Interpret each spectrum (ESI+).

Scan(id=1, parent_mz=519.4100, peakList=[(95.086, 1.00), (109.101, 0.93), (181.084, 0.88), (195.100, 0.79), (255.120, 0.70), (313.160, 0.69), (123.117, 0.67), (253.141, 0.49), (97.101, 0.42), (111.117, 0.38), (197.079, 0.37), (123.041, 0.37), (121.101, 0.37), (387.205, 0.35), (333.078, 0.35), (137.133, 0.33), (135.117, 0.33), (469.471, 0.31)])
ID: By mass alone: 137.133 C10H17+, 135.117 C10H15+, 123.117 C9H15+, 121.101 C9H13+, 111.117 C8H15+, 109.101 C8H13+, 97.101 C7H13+, 95.086 C7H11+. Eluted at 79.1 min.

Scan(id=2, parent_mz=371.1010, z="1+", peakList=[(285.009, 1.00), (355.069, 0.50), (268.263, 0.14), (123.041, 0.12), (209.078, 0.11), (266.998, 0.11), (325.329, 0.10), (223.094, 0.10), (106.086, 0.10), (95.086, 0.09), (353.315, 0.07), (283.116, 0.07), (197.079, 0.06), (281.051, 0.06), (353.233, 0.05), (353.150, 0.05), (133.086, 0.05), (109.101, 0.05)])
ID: Likely siloxane background ion. Eluted at 79.1 min.

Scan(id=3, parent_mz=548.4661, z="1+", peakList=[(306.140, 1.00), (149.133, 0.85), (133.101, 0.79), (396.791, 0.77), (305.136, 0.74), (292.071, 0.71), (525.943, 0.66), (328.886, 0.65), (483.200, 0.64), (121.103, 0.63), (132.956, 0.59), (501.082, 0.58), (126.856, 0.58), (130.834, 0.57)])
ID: Tentative composition C34H62NO4+. Eluted at 79.2 min.

Scan(id=4, parent_mz=226.2161, z="1+", peakList=[(226.216, 1.00, "precursor"), (166.159, 0.22, "C11H20N+ (loss of C3H8O)"), (100.112, 0.10, "C6H14N+ (loss of C8H14O)"), (98.096, 0.08, "C6H12N+ (loss of C8H16O)"), (167.154, 0.03), (208.169, 0.03), (142.123, 0.03, "C8H16NO+ (loss of C6H12)"), (127.112, 0.02, "C8H15O+ (loss of C6H13N)"), (164.143, 0.02, "C11H18N+ (loss of C3H10O)"), (141.127, 0.02, "C9H17O+ (loss of C5H11N)"), (168.138, 0.01, "C10H18NO+ (loss of C4H10)"), (124.112, 0.01, "C8H14N+ (loss of C6H14O)"), (94.065, 0.01, "C6H8N+ (loss of C8H20O)"), (123.117, 0.01, "C9H15+ (loss of C5H13NO)"), (169.158, 0.01), (100.076, 0.01, "C5H10NO+ (loss of C9H18)"), (166.122, 0.01), (138.128, 0.01, "C9H16N+ (loss of C5H12O)")])
ID: Likely formula C14H27NO ([M+H]+, ion C14H28NO+). Eluted at 79.2 min.

Scan(id=5, parent_mz=663.4518, z="1+", peakList=[(495.266, 1.00, "C30H40O4P+ (loss of C12H24)"), (551.328, 0.73, "C34H48O4P+ (loss of C8H16)"), (607.390, 0.23, "C38H56O4P+ (loss of C4H8)"), (439.203, 0.12, "C26H32O4P+"), (663.448, 0.03, "precursor")])
ID: Likely Tris(2,4-di-tert-butylphenyl)phosphate, CC(C)(C)c1ccc(OP(=O)(Oc2ccc(C(C)(C)C)cc2C(C)(C)C)Oc2ccc(C(C)(C)C)cc2C(C)(C)C)c(C(C)(C)C)c1 (C42H63O4P, [M+H]+). Class: Organic phosphoric acids and derivatives. Eluted at 79.3 min.
Chance of each structure for C42H63O4P [M+H]+: 80% Tris(2,4-di-tert-butylphenyl)phosphate, CC(C)(C)c1ccc(OP(=O)(Oc2ccc(C(C)(C)C)cc2C(C)(C)C)Oc2ccc(C(C)(C)C)cc2C(C)(C)C)c(C(C)(C)C)c1; 4% tris(3,5-ditert-butylphenyl) phosphate, CC(C)(C)c1cc(OP(=O)(Oc2cc(C(C)(C)C)cc(C(C)(C)C)c2)Oc2cc(C(C)(C)C)cc(C(C)(C)C)c2)cc(C(C)(C)C)c1; 16% something else

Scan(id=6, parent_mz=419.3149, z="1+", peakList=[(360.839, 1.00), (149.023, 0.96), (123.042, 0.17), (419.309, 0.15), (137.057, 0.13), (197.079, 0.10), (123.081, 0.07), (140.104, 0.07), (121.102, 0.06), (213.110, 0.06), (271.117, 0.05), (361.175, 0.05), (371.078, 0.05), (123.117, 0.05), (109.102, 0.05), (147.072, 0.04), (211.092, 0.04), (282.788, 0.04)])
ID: Likely formula C26H42O4 ([M+H]+, ion C26H43O4+). Eluted at 79.3 min.

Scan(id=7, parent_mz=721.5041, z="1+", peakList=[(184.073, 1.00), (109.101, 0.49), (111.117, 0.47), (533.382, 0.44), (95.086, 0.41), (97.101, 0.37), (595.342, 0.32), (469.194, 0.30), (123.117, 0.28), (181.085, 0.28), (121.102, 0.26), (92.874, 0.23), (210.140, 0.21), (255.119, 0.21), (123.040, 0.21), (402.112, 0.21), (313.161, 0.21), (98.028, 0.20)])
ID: By mass alone: 123.117 C9H15+, 121.102 C9H13+, 111.117 C8H15+, 109.101 C8H13+, 97.101 C7H13+, 95.086 C7H11+. Eluted at 79.4 min.

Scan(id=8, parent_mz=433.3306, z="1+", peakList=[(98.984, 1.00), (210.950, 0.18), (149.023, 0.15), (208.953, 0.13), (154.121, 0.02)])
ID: Tentative composition C27H45O4+. A better scan would help confirm this. Some main peaks are unassigned, so the spectrum may be mixed. Eluted at 79.4 min.

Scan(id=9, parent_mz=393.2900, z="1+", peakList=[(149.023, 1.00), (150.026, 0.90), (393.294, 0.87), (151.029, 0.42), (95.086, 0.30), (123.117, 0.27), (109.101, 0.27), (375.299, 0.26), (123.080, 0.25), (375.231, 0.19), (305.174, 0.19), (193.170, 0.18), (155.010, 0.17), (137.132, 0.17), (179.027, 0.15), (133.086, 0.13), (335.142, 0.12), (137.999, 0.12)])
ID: By mass alone: 123.117 C9H15+, 109.101 C8H13+, 95.086 C7H11+. Eluted at 79.6 min.

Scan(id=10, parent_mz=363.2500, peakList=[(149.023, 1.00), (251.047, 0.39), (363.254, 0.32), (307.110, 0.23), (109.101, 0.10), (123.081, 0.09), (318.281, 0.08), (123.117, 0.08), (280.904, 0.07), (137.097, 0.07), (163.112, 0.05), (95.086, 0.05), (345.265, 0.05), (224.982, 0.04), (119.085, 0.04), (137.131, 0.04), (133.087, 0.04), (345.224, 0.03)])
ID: By mass alone: 137.097 C9H13O+, 123.117 C9H15+, 123.081 C8H11O+, 109.101 C8H13+. Eluted at 79.6 min.

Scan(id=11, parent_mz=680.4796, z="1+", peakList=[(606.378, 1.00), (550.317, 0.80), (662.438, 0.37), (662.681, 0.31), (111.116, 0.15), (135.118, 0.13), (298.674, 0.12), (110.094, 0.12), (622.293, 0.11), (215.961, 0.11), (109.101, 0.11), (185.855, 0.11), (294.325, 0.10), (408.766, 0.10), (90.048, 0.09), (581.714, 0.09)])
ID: By mass alone: 135.118 C10H15+, 109.101 C8H13+. Eluted at 79.7 min.

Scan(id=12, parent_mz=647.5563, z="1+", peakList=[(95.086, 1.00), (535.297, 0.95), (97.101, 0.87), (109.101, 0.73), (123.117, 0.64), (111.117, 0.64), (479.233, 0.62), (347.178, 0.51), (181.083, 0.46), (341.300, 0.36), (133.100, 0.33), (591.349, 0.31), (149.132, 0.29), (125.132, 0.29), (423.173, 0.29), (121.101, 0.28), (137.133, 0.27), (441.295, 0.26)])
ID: By mass alone: 149.132 C11H17+, 137.133 C10H17+, 125.132 C9H17+, 123.117 C9H15+, 121.101 C9H13+, 111.117 C8H15+, 109.101 C8H13+, 97.101 C7H13+, 95.086 C7H11+. Eluted at 79.7 min.

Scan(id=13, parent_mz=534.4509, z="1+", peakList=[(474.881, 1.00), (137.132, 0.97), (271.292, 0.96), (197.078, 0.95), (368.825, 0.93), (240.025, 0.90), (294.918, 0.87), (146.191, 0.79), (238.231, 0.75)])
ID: Tentative composition C33H60NO4+. Eluted at 79.8 min.

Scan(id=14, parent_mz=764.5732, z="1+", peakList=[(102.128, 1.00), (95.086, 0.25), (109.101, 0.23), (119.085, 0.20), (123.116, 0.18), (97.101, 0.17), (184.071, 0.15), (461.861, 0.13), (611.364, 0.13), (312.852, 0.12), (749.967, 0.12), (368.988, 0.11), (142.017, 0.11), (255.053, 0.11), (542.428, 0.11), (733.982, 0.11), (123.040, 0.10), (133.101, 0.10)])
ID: By mass alone: 133.101 C10H13+, 123.116 C9H15+, 119.085 C9H11+, 109.101 C8H13+, 102.128 C6H16N+, 97.101 C7H13+, 95.086 C7H11+. Eluted at 79.8 min.

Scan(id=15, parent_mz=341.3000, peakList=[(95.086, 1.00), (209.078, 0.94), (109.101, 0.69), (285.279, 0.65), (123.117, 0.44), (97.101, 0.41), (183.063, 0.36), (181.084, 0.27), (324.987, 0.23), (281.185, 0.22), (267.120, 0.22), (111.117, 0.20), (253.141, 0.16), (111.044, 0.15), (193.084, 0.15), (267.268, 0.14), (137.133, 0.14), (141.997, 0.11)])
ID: By mass alone: 137.133 C10H17+, 123.117 C9H15+, 111.117 C8H15+, 111.044 C6H7O2+, 109.101 C8H13+, 97.101 C7H13+, 95.086 C7H11+. Eluted at 79.9 min.

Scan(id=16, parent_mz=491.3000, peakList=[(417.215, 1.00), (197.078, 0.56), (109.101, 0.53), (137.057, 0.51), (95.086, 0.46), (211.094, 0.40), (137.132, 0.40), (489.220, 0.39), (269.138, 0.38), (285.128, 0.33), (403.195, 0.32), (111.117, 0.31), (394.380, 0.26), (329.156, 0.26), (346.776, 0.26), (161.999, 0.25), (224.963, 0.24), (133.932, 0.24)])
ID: By mass alone: 137.132 C10H17+, 111.117 C8H15+, 109.101 C8H13+, 95.086 C7H11+. Eluted at 80.0 min.

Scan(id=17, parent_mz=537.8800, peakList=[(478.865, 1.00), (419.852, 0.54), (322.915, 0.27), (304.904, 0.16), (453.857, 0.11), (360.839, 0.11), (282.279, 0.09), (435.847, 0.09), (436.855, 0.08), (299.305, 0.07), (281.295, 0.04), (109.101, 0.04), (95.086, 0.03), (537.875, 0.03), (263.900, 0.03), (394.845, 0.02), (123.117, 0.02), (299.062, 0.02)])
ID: Likely inorganic or metal-containing ion. Eluted at 80.0 min.

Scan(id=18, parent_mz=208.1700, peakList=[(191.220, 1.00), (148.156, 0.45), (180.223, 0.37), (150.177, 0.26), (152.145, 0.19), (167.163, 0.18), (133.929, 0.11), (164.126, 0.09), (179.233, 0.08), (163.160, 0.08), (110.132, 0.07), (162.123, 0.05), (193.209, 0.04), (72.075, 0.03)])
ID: Unknown. Eluted at 80.1 min.

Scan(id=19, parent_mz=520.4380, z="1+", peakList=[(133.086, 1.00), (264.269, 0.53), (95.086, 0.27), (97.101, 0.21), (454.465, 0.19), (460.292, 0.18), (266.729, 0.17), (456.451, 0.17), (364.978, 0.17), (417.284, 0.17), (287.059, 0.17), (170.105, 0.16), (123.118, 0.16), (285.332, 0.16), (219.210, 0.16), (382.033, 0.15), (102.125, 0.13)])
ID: By mass alone: 97.101 C7H13+, 95.086 C7H11+. Tentative formulas, best first: C29H62NO4S+ (44% of fragment height). Eluted at 80.1 min.

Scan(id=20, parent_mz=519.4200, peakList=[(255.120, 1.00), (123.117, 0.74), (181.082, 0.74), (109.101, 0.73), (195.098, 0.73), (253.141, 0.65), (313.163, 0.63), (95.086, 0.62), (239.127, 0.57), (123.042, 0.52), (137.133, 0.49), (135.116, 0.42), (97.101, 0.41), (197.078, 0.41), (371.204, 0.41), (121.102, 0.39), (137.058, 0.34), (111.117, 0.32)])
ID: By mass alone: 137.133 C10H17+, 135.116 C10H15+, 123.117 C9H15+, 121.102 C9H13+, 111.117 C8H15+, 109.101 C8H13+, 97.101 C7H13+, 95.086 C7H11+. Eluted at 80.1 min.

Scan(id=21, parent_mz=548.4664, z="1+", peakList=[(109.101, 1.00, "C8H13+"), (133.086, 0.79), (264.270, 0.76, "C18H34N+"), (123.116, 0.72, "C9H15+"), (133.100, 0.60, "C10H13+"), (95.085, 0.60, "C7H11+"), (319.839, 0.52), (97.101, 0.51, "C7H13+"), (445.308, 0.49), (123.042, 0.49), (349.700, 0.46), (415.961, 0.45), (405.338, 0.44, "C26H45O3+ (loss of C8H17NO)"), (428.899, 0.44), (98.971, 0.41), (322.260, 0.41)])
ID: Tentative composition C34H62NO4+. Eluted at 80.2 min.

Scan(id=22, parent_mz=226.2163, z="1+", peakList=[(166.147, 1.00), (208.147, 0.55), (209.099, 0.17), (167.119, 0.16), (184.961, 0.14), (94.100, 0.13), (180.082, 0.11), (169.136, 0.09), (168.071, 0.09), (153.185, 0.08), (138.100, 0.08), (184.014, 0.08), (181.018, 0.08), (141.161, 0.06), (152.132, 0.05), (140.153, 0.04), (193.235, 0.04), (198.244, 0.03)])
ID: Composition C14H28NO+; not identified further. A better scan would help confirm this. Some main peaks are unassigned, so the spectrum may be mixed. Eluted at 80.2 min.

Scan(id=23, parent_mz=663.4527, z="1+", peakList=[(495.266, 1.00, "C30H40O4P+ (loss of C12H24)"), (551.328, 0.76, "C34H48O4P+ (loss of C8H16)"), (607.390, 0.23, "C38H56O4P+ (loss of C4H8)"), (439.203, 0.13, "C26H32O4P+"), (663.453, 0.03, "precursor")])
ID: Likely Tris(2,4-di-tert-butylphenyl)phosphate, CC(C)(C)c1ccc(OP(=O)(Oc2ccc(C(C)(C)C)cc2C(C)(C)C)Oc2ccc(C(C)(C)C)cc2C(C)(C)C)c(C(C)(C)C)c1 (C42H63O4P, [M+H]+). Class: Organic phosphoric acids and derivatives. Eluted at 80.3 min.
Chance of each structure for C42H63O4P [M+H]+: 80% Tris(2,4-di-tert-butylphenyl)phosphate, CC(C)(C)c1ccc(OP(=O)(Oc2ccc(C(C)(C)C)cc2C(C)(C)C)Oc2ccc(C(C)(C)C)cc2C(C)(C)C)c(C(C)(C)C)c1; 4% tris(3,5-ditert-butylphenyl) phosphate, CC(C)(C)c1cc(OP(=O)(Oc2cc(C(C)(C)C)cc(C(C)(C)C)c2)Oc2cc(C(C)(C)C)cc(C(C)(C)C)c2)cc(C(C)(C)C)c1; 16% something else

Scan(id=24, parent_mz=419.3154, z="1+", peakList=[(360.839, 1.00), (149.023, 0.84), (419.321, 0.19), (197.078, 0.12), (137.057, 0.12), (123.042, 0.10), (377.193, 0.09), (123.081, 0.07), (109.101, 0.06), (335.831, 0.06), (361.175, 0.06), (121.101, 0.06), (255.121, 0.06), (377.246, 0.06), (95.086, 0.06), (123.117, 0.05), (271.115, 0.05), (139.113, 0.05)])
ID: Likely formula C26H42O4 ([M+H]+, ion C26H43O4+). Eluted at 80.4 min.

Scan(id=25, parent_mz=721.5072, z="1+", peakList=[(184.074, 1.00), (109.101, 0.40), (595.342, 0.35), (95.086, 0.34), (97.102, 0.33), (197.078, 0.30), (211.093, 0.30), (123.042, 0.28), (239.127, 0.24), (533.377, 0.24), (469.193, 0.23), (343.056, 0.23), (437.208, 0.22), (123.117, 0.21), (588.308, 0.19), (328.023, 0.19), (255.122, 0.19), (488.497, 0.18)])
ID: By mass alone: 123.117 C9H15+, 109.101 C8H13+, 97.102 C7H13+, 95.086 C7H11+. Eluted at 80.4 min.

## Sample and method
Organism or sample type: Mus musculus; MERS coronavirus
Acquired on: LTQ Orbitrap Velos
This injection: method: lipidomics LC-MS/MS positive mode, LTQ Orbitrap Velos, HSS T3; dose: 5x10^4 pfu; treatment: icMERS-CoV MA1 infection, 5x10^4 pfu; strain: C57BL/6J-hDPP4; time: day 7; material: lung
Data set: Mouse lung lipidome response to an icMERS coronavirus MM001
MassIVE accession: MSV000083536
